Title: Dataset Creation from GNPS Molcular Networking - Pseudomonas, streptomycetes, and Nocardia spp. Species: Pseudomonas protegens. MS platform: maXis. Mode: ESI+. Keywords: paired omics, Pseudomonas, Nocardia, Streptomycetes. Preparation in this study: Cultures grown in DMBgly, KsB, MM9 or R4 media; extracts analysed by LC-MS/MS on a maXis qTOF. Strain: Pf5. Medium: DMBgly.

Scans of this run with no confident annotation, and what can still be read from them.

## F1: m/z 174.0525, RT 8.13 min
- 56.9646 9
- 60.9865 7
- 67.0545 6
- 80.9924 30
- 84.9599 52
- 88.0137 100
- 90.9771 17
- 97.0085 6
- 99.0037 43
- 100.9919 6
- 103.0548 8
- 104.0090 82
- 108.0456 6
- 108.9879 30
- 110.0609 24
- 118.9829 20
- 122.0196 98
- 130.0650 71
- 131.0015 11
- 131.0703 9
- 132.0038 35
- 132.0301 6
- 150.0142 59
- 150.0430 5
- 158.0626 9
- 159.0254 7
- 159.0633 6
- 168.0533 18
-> Composition C8H9NNaO2+; not identified further. This ion alone may not settle the call. Some main peaks are unassigned, so the spectrum may be mixed.

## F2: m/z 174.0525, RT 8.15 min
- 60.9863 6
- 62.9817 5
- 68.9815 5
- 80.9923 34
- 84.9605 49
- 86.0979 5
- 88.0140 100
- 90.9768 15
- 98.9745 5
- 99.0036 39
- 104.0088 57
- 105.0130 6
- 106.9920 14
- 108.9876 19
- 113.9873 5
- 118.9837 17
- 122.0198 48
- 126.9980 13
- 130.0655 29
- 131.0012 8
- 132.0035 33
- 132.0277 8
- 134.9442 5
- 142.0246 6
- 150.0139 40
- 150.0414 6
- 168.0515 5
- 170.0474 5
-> Composition C8H9NNaO2+; not identified further. This ion alone may not settle the call. Some main peaks are unassigned, so the spectrum may be mixed.

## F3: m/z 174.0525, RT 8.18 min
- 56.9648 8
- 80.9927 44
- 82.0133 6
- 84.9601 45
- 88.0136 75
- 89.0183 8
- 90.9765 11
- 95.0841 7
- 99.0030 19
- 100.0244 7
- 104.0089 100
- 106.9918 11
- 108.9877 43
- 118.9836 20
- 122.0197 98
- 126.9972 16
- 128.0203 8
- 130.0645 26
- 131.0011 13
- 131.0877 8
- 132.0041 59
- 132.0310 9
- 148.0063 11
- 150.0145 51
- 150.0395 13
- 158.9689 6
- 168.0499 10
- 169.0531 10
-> Composition C8H9NNaO2+; not identified further. This ion alone may not settle the call. Some main peaks are unassigned, so the spectrum may be mixed.

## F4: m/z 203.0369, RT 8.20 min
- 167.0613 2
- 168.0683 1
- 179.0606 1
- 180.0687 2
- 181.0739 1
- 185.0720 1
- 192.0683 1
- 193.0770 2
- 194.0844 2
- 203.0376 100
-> Losses from the precursor: HCl to 167.0613. Small ions: 167.0613 C11H7N2+. No formula scored well. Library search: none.

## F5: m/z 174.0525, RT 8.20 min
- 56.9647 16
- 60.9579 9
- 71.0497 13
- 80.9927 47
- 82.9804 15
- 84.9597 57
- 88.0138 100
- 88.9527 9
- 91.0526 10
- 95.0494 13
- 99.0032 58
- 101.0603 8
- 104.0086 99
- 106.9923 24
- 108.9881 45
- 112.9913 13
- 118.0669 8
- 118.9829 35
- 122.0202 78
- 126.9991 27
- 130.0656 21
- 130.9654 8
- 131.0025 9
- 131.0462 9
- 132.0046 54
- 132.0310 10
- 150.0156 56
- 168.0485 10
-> Composition C8H9NNaO2+; not identified further. This ion alone may not settle the call. Some main peaks are unassigned, so the spectrum may be mixed.

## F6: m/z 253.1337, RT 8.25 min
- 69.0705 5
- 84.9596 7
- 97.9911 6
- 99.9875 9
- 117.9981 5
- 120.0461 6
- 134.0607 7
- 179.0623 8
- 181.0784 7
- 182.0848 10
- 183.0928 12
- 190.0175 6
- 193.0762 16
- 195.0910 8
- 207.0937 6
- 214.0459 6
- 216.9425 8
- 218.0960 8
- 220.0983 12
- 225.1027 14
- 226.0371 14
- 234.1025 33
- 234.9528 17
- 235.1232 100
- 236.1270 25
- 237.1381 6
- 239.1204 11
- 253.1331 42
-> Losses from the precursor: H2O to 235.1232, C2H4 to 225.1027. No formula scored well. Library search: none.

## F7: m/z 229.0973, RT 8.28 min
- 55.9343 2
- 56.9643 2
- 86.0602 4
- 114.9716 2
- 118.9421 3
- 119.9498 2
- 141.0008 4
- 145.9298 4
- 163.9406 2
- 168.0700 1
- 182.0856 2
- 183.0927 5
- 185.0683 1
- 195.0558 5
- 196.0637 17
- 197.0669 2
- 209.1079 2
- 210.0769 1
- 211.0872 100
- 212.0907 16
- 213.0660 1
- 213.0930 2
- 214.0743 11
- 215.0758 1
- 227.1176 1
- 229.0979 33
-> Ion C13H13N2O2+, likely [M+H]+ of C13H12N2O2; structure open.
Candidates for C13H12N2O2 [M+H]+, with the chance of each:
  2-(2-aminoanilino)benzoic acid, Nc1ccccc1Nc1ccccc1C(=O)O (9%)
  Sphecoline A, CC(O)c1[nH]c(=O)cc2c1[nH]c1ccccc12 (5%)
  1-(9H-pyrido[3,4-b]indol-1-yl)ethane-1,2-diol, OCC(O)c1nccc2c1[nH]c1ccccc12 (4%)
  6,7,8,9-tetrahydrophenazine-1-carboxylic acid, O=C(O)c1cccc2nc3c(nc12)CCCC3 (3%)
  something else (79%)
Annotated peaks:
  86.0602 C4H8NO+
  183.0927 C12H11N2+
  195.0558 C12H7N2O+
  196.0637 C12H8N2O+•
  211.0872 C13H11N2O+
  214.0743 C12H10N2O2+•
  229.0979 C13H13N2O2+ precursor

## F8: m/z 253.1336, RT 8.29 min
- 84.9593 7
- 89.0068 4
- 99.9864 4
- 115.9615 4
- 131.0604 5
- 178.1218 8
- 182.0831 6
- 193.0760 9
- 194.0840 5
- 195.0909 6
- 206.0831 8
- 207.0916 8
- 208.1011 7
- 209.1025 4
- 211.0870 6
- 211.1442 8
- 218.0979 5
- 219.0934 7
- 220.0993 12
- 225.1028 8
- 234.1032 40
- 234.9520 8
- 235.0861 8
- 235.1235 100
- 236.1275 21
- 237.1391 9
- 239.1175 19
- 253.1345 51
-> Ion formula probably C16H17N2O+.
Annotated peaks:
  131.0604 C8H7N2+
  193.0760 C13H9N2+
  207.0916 C14H11N2+
  211.0870 C13H11N2O+
  220.0993 C15H12N2+•
  225.1028 C14H13N2O+
  235.1235 C16H15N2+
  239.1175 C15H15N2O+
  253.1345 C16H17N2O+ precursor

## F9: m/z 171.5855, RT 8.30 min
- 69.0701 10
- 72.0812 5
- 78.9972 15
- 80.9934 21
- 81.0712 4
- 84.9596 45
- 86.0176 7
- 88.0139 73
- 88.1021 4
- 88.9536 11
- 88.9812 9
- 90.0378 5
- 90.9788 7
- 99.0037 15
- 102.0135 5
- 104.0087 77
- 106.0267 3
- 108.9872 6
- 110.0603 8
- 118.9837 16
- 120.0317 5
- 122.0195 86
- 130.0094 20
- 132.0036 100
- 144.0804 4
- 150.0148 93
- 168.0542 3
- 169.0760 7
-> No formula scored well. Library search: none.

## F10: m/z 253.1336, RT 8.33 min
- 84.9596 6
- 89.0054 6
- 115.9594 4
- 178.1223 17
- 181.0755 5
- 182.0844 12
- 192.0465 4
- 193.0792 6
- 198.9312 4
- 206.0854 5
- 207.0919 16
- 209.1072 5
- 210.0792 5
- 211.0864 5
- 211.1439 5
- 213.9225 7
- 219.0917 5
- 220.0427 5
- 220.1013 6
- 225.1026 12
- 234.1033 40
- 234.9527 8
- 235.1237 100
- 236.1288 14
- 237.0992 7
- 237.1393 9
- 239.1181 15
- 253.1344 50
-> Ion formula probably C16H17N2O+.
Annotated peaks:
  181.0755 C12H9N2+
  182.0844 C12H10N2+•
  207.0919 C14H11N2+
  209.1072 C14H13N2+
  211.0864 C13H11N2O+
  219.0917 C15H11N2+
  225.1026 C14H13N2O+
  235.1237 C16H15N2+
  239.1181 C15H15N2O+
  253.1344 C16H17N2O+ precursor

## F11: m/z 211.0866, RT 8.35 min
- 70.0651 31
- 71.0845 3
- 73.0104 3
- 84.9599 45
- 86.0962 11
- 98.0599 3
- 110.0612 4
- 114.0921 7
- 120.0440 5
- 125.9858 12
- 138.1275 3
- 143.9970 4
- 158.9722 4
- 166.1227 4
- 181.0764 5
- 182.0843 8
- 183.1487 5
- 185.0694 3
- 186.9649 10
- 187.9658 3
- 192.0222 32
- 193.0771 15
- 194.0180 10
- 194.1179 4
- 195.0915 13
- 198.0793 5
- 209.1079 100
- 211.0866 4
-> Ion formula probably C13H11N2O+. This scan alone may not settle the call. Some main peaks are unassigned, so the spectrum may be mixed.

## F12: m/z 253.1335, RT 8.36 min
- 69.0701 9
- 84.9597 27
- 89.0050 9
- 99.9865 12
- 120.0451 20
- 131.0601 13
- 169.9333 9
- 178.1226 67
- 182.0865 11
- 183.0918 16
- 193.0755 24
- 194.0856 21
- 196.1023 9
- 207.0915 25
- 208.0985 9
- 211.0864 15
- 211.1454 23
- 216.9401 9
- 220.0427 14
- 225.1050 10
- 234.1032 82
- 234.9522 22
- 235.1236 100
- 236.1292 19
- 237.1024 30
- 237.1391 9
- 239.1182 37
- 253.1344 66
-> Ion formula probably C16H17N2O+.

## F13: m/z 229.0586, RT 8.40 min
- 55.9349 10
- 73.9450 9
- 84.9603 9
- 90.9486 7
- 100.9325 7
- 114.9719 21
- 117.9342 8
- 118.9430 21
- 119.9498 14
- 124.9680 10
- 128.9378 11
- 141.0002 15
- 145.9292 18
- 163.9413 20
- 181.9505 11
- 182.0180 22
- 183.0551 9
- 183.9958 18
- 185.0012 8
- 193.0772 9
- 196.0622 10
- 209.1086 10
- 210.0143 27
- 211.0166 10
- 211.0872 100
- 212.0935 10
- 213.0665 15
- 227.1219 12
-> Ion formula probably C10H10N2NaO3+. This ion alone may not settle the call. Some main peaks are unassigned, so the spectrum may be mixed.

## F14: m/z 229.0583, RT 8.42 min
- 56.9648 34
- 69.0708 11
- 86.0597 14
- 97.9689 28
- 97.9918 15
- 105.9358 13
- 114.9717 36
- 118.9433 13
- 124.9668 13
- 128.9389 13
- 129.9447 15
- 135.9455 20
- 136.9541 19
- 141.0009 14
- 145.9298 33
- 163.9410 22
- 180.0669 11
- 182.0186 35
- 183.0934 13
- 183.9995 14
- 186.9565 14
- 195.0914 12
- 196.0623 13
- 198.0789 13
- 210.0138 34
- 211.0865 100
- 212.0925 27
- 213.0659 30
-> Ion formula probably C10H10N2NaO3+. This ion alone may not settle the call. Some main peaks are unassigned, so the spectrum may be mixed.

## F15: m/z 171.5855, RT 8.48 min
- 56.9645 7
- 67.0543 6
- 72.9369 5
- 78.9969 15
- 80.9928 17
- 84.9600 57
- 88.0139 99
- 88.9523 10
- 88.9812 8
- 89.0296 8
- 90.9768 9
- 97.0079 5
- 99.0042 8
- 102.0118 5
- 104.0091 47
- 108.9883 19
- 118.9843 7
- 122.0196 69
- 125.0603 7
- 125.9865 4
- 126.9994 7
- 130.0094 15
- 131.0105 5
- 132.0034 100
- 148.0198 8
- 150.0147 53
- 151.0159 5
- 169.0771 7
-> No formula scored well. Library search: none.

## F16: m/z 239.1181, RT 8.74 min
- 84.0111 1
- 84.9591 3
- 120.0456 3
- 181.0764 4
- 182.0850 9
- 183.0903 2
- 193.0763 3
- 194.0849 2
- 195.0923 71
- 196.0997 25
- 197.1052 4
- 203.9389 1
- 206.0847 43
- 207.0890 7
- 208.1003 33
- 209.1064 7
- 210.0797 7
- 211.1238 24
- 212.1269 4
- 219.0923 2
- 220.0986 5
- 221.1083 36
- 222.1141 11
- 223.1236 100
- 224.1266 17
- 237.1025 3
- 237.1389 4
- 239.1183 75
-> Ion C15H15N2O+, likely [M+H]+ of C15H14N2O; structure open.
Annotated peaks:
  181.0764 C12H9N2+
  195.0923 C13H11N2+
  196.0997 C13H12N2+•
  206.0847 C14H10N2+•
  208.1003 C14H12N2+•
  211.1238 C14H15N2+
  221.1083 C15H13N2+
  239.1183 C15H15N2O+ precursor

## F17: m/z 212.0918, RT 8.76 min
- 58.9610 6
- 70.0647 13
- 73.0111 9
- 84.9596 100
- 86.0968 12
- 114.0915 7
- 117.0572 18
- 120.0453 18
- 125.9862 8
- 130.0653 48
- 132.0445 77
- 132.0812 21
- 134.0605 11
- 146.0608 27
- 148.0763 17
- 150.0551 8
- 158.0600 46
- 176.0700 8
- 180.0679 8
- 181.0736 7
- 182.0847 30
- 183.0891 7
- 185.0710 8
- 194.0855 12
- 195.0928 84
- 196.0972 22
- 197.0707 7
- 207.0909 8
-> Ion C10H14NO4+, likely [M+H]+ of C10H13NO4; structure open. Likely class: Benzene and substituted derivatives.
Annotated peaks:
  70.0647 C4H8N+
  114.0915 C6H12NO+
  117.0572 C8H7N+•
  120.0453 C7H6NO+
  130.0653 C9H8N+
  132.0445 C8H6NO+
  132.0812 C9H10N+
  134.0605 C8H8NO+
  146.0608 C9H8NO+
  148.0763 C9H10NO+
  150.0551 C8H8NO2+
  158.0600 C10H8NO+
  176.0700 C10H10NO2+

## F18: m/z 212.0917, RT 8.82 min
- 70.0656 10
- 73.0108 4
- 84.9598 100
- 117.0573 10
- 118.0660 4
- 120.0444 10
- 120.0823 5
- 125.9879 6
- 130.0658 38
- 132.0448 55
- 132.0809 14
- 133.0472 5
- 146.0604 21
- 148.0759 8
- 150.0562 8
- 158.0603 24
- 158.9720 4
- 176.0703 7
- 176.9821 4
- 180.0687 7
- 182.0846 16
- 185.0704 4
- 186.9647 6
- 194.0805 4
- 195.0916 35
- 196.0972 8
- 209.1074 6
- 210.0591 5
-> Ion C10H14NO4+, likely [M+H]+ of C10H13NO4; structure open. Likely class: Benzene and substituted derivatives.
Annotated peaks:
  70.0656 C4H8N+
  117.0573 C8H7N+•
  120.0444 C7H6NO+
  130.0658 C9H8N+
  132.0448 C8H6NO+
  132.0809 C9H10N+
  146.0604 C9H8NO+
  148.0759 C9H10NO+
  150.0562 C8H8NO2+
  158.0603 C10H8NO+
  176.0703 C10H10NO2+

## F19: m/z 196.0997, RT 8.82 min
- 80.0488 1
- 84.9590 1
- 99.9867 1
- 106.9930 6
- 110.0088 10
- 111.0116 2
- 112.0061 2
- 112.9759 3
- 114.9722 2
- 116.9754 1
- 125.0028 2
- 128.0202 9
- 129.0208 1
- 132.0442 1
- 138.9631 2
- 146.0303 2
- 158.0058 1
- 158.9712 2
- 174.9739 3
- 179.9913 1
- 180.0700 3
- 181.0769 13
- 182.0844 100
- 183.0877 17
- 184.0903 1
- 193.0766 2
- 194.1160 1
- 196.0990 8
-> Ranked ion formulas (unconfirmed): C7H18NO3S+ (score 0.35, explains 39%). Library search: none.
